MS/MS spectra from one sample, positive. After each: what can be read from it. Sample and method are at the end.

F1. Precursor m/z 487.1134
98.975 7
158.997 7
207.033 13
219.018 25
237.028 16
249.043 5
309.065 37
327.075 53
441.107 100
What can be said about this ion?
Reads as metal adduct ion. (p = 0.55). Retention 110 s.

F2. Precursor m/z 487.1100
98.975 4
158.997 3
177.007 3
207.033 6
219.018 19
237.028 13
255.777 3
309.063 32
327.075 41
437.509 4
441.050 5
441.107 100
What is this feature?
Reads as metal adduct ion. (p = 0.55). Retention 113 s.

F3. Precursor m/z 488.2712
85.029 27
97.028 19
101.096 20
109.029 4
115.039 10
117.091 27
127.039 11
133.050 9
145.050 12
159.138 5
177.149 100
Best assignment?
Best ion formula, uncertain: C20H42NO12+. (p = 0.70). Retention 135 s.
Peak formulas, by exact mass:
- 85.029 = C4H5O2+
- 97.028 = C5H5O2+
- 101.096 = C6H13O+
- 115.039 = C5H7O3+
- 117.091 = C6H13O2+
- 127.039 = C6H7O3+
- 133.050 = C5H9O4+
- 145.050 = C6H9O4+
- 159.138 = C9H19O2+
- 177.149 = C9H21O3+

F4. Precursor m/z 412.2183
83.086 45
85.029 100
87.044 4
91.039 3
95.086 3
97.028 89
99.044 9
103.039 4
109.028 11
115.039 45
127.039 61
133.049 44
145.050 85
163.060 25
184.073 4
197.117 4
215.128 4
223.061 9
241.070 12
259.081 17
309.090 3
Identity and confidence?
[M+NH4]+ of C17H30O10; probably 3-Hexenylvicianoside, CCC=CCCOC1OC(COC2OCC(O)C(O)C2O)C(O)C(O)C1O or a near isomer. Likely class: Fatty Acyls. (p = 0.75). Retention 135 s.
Candidates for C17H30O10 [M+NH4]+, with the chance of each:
- 3-Hexenylvicianoside, CCC=CCCOC1OC(COC2OCC(O)C(O)C2O)C(O)C(O)C1O: 0.40
- CCC=CCCOC1OC(COC2OC(CO)C(O)C2O)C(O)C(O)C1O: 0.09
- CCC=CCCOC1OC(COC2OCC(O)(CO)C2O)C(O)C(O)C1O: 0.04
- something else: 0.47
Peak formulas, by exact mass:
- 83.086 = C6H11+
- 85.029 = C4H5O2+
- 97.028 = C5H5O2+
- 99.044 = C5H7O2+
- 109.028 = C6H5O2+
- 115.039 = C5H7O3+
- 127.039 = C6H7O3+
- 133.049 = C5H9O4+
- 145.050 = C6H9O4+
- 163.060 = C6H11O5+
- 223.061 = C11H11O5+ (loss of C6H23NO5)

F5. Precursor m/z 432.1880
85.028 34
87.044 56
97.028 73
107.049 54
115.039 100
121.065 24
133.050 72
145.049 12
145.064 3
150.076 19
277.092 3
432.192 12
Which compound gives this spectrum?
Tentatively C=Cc1ccc(OC2OC(COC3OCC(O)(CO)C3O)C(O)C(O)C2O)cc1 or a related isomer (C19H26O10, [M+NH4]+). (p = 0.51). Retention 145 s.
Candidates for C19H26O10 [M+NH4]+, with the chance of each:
- C=Cc1ccc(OC2OC(COC3OCC(O)(CO)C3O)C(O)C(O)C2O)cc1: 0.51
- something else: 0.49
Peak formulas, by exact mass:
- 85.028 = C4H5O2+
- 87.044 = C4H7O2+
- 97.028 = C5H5O2+
- 107.049 = C7H7O+
- 115.039 = C5H7O3+
- 121.065 = C8H9O+
- 133.050 = C5H9O4+
- 145.049 = C6H9O4+
- 150.076 = C5H12NO4+
- 432.192 = C19H30NO10+ precursor

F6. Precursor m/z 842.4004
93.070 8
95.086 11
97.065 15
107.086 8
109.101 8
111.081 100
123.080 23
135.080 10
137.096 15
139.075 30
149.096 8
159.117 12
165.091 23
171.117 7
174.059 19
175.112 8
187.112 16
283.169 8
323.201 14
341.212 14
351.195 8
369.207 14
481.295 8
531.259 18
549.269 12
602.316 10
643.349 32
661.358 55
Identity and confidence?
Fragments with one fitting formula: 171.117 C13H15+, 159.117 C12H15+, 149.096 C10H13O+, 135.080 C9H11O+, 123.080 C8H11O+, 111.081 C7H11O+, 109.101 C8H13+, 107.086 C8H11+, 97.065 C6H9O+, 95.086 C7H11+, 93.070 C7H9+. No formula scored well. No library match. Retention 158 s.

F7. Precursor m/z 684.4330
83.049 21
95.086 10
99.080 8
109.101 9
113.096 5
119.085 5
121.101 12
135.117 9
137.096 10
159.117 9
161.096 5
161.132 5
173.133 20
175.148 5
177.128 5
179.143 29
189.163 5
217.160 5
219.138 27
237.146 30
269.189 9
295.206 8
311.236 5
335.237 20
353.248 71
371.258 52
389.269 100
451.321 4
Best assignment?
Likely formula C36H58O11 ([M+NH4]+, ion C36H62NO11+). (p = 0.88). Retention 163 s.
Peak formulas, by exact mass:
- 83.049 = C5H7O+
- 95.086 = C7H11+
- 99.080 = C6H11O+
- 109.101 = C8H13+
- 113.096 = C7H13O+
- 119.085 = C9H11+
- 121.101 = C9H13+
- 135.117 = C10H15+
- 137.096 = C9H13O+
- 159.117 = C12H15+
- 161.096 = C11H13O+
- 161.132 = C12H17+
- 173.133 = C13H17+
- 175.148 = C13H19+
- 177.128 = C12H17O+
- 179.143 = C12H19O+
- 189.163 = C14H21+
- 217.160 = C15H21O+
- 219.138 = C14H19O2+
- 269.189 = C19H25O+
- 295.206 = C21H27O+
- 311.236 = C22H31O+
- 335.237 = C24H31O+
- 353.248 = C24H33O2+
- 371.258 = C24H35O3+
- 389.269 = C24H37O4+

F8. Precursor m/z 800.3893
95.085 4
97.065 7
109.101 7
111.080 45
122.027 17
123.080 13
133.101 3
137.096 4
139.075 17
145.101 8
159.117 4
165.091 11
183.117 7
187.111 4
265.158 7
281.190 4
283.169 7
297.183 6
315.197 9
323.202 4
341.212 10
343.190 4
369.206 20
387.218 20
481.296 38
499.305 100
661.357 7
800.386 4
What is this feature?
Likely formula C39H61NO14S ([M+H]+, ion C39H62NO14S+). Likely class: Steroids and steroid derivatives. (p = 0.76). Retention 167 s.
Candidates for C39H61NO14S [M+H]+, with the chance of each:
- CC1(C)C(=O)C(OC2OC(CO)C(O)C(O)C2O)CC2C1=CCC1C2(C)C(=O)CC2(C)C(C(C)(O)C(=O)CC(SCC(N)C(=O)O)C(C)(C)O)C(O)CC12C (in silico): 0.14
- something else: 0.86
Peak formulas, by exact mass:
- 95.085 = C7H11+
- 97.065 = C6H9O+
- 109.101 = C8H13+
- 111.080 = C7H11O+
- 122.027 = C3H8NO2S+
- 123.080 = C8H11O+
- 139.075 = C8H11O2+
- 145.101 = C11H13+
- 165.091 = C10H13O2+
- 183.117 = C14H15+
- 265.158 = C19H21O+
- 283.169 = C19H23O2+
- 341.212 = C22H29O3+
- 343.190 = C21H27O4+
- 369.206 = C23H29O4+
- 387.218 = C23H31O5+
- 481.296 = C30H41O5+
- 499.305 = C30H43O6+
- 661.357 = C36H53O11+ (loss of C3H9NO3S)
- 800.386 = C39H62NO14S+ precursor

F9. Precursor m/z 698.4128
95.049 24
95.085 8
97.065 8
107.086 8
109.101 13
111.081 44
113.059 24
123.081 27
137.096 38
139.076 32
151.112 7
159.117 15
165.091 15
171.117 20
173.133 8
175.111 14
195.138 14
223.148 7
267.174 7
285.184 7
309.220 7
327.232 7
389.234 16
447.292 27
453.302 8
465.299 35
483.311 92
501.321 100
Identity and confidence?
Tentatively CC(C)(O)C=CC(=O)C(C)(O)C1C(O)CC2(C)C3CC=C4C(CC(OC5OC(CO)C(O)C(O)C5O)C(O)C4(C)C)C3(C)C(=O)CC12C or a related isomer (C36H56O12, [M+NH4]+). Likely class: Steroids and steroid derivatives. (p = 0.51). Retention 167 s.
Peak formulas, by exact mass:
- 95.049 = C6H7O+
- 95.085 = C7H11+
- 97.065 = C6H9O+
- 107.086 = C8H11+
- 109.101 = C8H13+
- 111.081 = C7H11O+
- 113.059 = C6H9O2+
- 123.081 = C8H11O+
- 137.096 = C9H13O+
- 139.076 = C8H11O2+
- 151.112 = C10H15O+
- 159.117 = C12H15+
- 165.091 = C10H13O2+
- 171.117 = C13H15+
- 173.133 = C13H17+
- 175.111 = C12H15O+
- 195.138 = C12H19O2+
- 223.148 = C17H19+
- 267.174 = C19H23O+
- 285.184 = C19H25O2+
- 309.220 = C22H29O+
- 327.232 = C22H31O2+
- 389.234 = C23H33O5+
- 501.321 = C30H45O6+ (loss of C6H15NO6)

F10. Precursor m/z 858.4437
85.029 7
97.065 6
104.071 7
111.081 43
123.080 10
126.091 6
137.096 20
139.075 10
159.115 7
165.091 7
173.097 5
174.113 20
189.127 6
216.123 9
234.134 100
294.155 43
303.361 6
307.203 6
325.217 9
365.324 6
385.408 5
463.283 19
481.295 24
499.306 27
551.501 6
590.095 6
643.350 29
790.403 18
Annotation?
Fragments with one fitting formula: 174.113 C8H16NO3+, 137.096 C9H13O+, 126.091 C7H12NO+, 123.080 C8H11O+, 111.081 C7H11O+, 104.071 C4H10NO2+, 85.029 C4H5O2+. No formula scored well. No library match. Retention 174 s.

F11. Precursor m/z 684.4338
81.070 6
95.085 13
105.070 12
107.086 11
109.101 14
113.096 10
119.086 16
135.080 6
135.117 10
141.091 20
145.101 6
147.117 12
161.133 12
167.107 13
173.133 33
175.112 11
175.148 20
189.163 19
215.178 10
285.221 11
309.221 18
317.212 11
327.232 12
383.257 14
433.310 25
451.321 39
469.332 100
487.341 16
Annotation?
Likely formula C36H58O11 ([M+NH4]+, ion C36H62NO11+). (p = 0.96). Retention 176 s.
Peak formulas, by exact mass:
- 81.070 = C6H9+
- 95.085 = C7H11+
- 105.070 = C8H9+
- 107.086 = C8H11+
- 109.101 = C8H13+
- 113.096 = C7H13O+
- 119.086 = C9H11+
- 135.080 = C9H11O+
- 135.117 = C10H15+
- 141.091 = C8H13O2+
- 145.101 = C11H13+
- 147.117 = C11H15+
- 161.133 = C12H17+
- 167.107 = C10H15O2+
- 173.133 = C13H17+
- 175.112 = C12H15O+
- 175.148 = C13H19+
- 189.163 = C14H21+
- 285.221 = C20H29O+
- 309.221 = C22H29O+
- 317.212 = C20H29O3+
- 327.232 = C22H31O2+
- 487.341 = C30H47O5+ (loss of C6H15NO6)

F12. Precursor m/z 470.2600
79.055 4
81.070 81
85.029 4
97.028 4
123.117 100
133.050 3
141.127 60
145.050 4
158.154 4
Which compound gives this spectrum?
Best ion formula, uncertain: C20H40NO11+. (p = 0.73). Retention 176 s.
Peak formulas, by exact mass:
- 79.055 = C6H7+
- 81.070 = C6H9+
- 97.028 = C5H5O2+
- 123.117 = C9H15+
- 141.127 = C9H17O+

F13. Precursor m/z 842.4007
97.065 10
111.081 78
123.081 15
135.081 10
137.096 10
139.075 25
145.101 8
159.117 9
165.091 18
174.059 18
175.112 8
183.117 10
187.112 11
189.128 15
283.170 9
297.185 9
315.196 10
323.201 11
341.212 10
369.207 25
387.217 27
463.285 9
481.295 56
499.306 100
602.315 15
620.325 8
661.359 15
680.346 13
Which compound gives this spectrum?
Best ion formula, uncertain: C41H64NO15S+. (p = 0.69). Retention 180 s.
Peak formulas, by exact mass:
- 97.065 = C6H9O+
- 111.081 = C7H11O+
- 123.081 = C8H11O+
- 135.081 = C9H11O+
- 137.096 = C9H13O+
- 139.075 = C8H11O2+
- 145.101 = C11H13+
- 159.117 = C12H15+
- 165.091 = C10H13O2+
- 174.059 = C7H12NO2S+
- 175.112 = C12H15O+
- 183.117 = C14H15+
- 187.112 = C13H15O+
- 189.128 = C13H17O+
- 283.170 = C19H23O2+
- 297.185 = C20H25O2+
- 315.196 = C20H27O3+
- 323.201 = C22H27O2+
- 341.212 = C22H29O3+
- 369.207 = C23H29O4+
- 387.217 = C23H31O5+
- 463.285 = C30H39O4+
- 481.295 = C30H41O5+
- 499.306 = C30H43O6+
- 620.325 = C33H50NO8S+
- 680.346 = C35H54NO10S+ (loss of C6H10O5)

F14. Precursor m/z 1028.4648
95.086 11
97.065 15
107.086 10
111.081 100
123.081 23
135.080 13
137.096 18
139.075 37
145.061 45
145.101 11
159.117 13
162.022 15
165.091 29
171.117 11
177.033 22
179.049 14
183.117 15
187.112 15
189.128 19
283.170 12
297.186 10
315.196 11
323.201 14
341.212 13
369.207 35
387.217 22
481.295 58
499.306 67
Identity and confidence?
Likely formula C48H73N3O19S ([M+H]+, ion C48H74N3O19S+). Likely class: Steroids and steroid derivatives. (p = 0.73). Retention 181 s.
Peak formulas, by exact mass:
- 95.086 = C7H11+
- 97.065 = C6H9O+
- 107.086 = C8H11+
- 111.081 = C7H11O+
- 123.081 = C8H11O+
- 135.080 = C9H11O+
- 137.096 = C9H13O+
- 139.075 = C8H11O2+
- 145.061 = C5H9N2O3+
- 145.101 = C11H13+
- 159.117 = C12H15+
- 162.022 = C5H8NO3S+
- 165.091 = C10H13O2+
- 171.117 = C13H15+
- 183.117 = C14H15+
- 187.112 = C13H15O+
- 189.128 = C13H17O+
- 315.196 = C20H27O3+

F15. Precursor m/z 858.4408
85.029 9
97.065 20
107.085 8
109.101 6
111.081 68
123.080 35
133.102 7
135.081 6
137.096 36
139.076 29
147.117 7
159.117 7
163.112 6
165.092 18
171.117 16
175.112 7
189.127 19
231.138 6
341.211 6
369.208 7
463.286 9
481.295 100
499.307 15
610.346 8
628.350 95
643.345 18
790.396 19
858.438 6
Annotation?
Fragments with one fitting formula: 171.117 C13H15+, 165.092 C10H13O2+, 163.112 C11H15O+, 159.117 C12H15+, 147.117 C11H15+, 137.096 C9H13O+, 135.081 C9H11O+, 133.102 C10H13+, 123.080 C8H11O+, 111.081 C7H11O+, 109.101 C8H13+, 107.085 C8H11+, 97.065 C6H9O+, 85.029 C4H5O2+. No formula scored well. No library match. Retention 186 s.

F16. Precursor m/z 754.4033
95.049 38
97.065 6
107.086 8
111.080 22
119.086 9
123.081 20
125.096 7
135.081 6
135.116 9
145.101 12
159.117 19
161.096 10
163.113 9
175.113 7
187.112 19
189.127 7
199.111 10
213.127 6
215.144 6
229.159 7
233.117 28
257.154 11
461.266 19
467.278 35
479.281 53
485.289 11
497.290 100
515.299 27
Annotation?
Likely formula C38H56O14 ([M+NH4]+, ion C38H60NO14+). Likely class: Steroids and steroid derivatives. (p = 0.90). Retention 188 s.
Candidates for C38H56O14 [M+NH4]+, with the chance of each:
- CC(=O)OC(C)(C)C=CC(=O)C(C)(O)C1C(O)CC2(C)C3CC=C4C(CC(OC5OC(CO)C(O)C(O)C5O)C(=O)C4(C)C)C3(CO)C(=O)CC12C: 0.21
- something else: 0.79
Peak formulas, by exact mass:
- 95.049 = C6H7O+
- 97.065 = C6H9O+
- 107.086 = C8H11+
- 111.080 = C7H11O+
- 119.086 = C9H11+
- 123.081 = C8H11O+
- 125.096 = C8H13O+
- 135.081 = C9H11O+
- 135.116 = C10H15+
- 145.101 = C11H13+
- 159.117 = C12H15+
- 161.096 = C11H13O+
- 163.113 = C11H15O+
- 187.112 = C13H15O+
- 189.127 = C13H17O+
- 199.111 = C14H15O+
- 213.127 = C15H17O+
- 215.144 = C15H19O+
- 229.159 = C16H21O+
- 233.117 = C14H17O3+
- 257.154 = C17H21O2+
- 467.278 = C29H39O5+
- 485.289 = C29H41O6+
- 497.290 = C30H41O6+
- 515.299 = C30H43O7+

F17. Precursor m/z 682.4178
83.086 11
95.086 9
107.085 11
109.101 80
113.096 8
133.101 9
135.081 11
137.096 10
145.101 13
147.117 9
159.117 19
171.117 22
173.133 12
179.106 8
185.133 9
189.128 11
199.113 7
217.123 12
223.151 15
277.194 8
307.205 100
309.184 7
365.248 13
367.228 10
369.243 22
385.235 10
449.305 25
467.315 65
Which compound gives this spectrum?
Likely formula C36H56O11 ([M+NH4]+, ion C36H60NO11+). Likely class: Steroids and steroid derivatives. This scan alone may not settle the call. (p = 0.92). Retention 190 s.
Peak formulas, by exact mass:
- 83.086 = C6H11+
- 95.086 = C7H11+
- 107.085 = C8H11+
- 109.101 = C8H13+
- 113.096 = C7H13O+
- 133.101 = C10H13+
- 135.081 = C9H11O+
- 137.096 = C9H13O+
- 145.101 = C11H13+
- 147.117 = C11H15+
- 159.117 = C12H15+
- 171.117 = C13H15+
- 173.133 = C13H17+
- 179.106 = C11H15O2+
- 185.133 = C14H17+
- 189.128 = C13H17O+
- 217.123 = C14H17O2+
- 277.194 = C21H25+
- 307.205 = C22H27O+
- 309.184 = C21H25O2+
- 365.248 = C25H33O2+
- 367.228 = C24H31O3+
- 369.243 = C24H33O3+

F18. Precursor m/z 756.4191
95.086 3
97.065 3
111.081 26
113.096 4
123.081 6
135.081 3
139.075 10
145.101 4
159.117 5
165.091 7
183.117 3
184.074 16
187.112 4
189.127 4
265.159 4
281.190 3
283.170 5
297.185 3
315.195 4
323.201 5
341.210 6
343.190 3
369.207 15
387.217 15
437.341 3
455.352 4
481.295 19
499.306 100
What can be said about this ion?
Likely formula C38H58O14 ([M+NH4]+, ion C38H62NO14+). Likely class: Steroids and steroid derivatives. (p = 0.72). Retention 192 s.
Candidates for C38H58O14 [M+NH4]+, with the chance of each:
- CC(=O)OC(C)(C)C=CC(=O)C(C)(O)C1C(O)CC2(C)C3C(O)C=C4C(CC(OC5OC(CO)C(O)C(O)C5O)C(O)C4(C)C)C3(C)C(=O)CC12C (in silico): 0.10
- something else: 0.90
Peak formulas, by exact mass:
- 111.081 = C7H11O+
- 123.081 = C8H11O+
- 139.075 = C8H11O2+
- 159.117 = C12H15+
- 165.091 = C10H13O2+
- 184.074 = C9H12O4+•
- 187.112 = C13H15O+
- 189.127 = C13H17O+
- 283.170 = C19H23O2+
- 315.195 = C20H27O3+
- 323.201 = C22H27O2+
- 341.210 = C22H29O3+
- 369.207 = C23H29O4+
- 387.217 = C23H31O5+
- 499.306 = C30H43O6+

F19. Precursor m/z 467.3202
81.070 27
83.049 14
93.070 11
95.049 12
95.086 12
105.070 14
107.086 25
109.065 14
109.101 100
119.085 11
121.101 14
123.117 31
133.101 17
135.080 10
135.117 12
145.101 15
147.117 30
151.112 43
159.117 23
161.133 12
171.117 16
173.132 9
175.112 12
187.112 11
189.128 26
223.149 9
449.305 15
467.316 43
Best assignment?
Fragments with one fitting formula: 173.132 C13H17+, 171.117 C13H15+, 161.133 C12H17+, 159.117 C12H15+, 151.112 C10H15O+, 147.117 C11H15+, 145.101 C11H13+, 135.117 C10H15+, 133.101 C10H13+, 123.117 C9H15+, 121.101 C9H13+, 119.085 C9H11+, 109.101 C8H13+, 109.065 C7H9O+, 107.086 C8H11+, 105.070 C8H9+, 95.086 C7H11+, 95.049 C6H7O+, 93.070 C7H9+, 83.049 C5H7O+, 81.070 C6H9+. Tentative formulas, best first: C23H47O9+ (score 0.22, explains 96%). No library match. Retention 200 s.

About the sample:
Sample origin: Cucumis melo
Acquired on: Q Exactive
Run details: material: root, middle section; time: 5 days
Data set: bacterized roots
Accession: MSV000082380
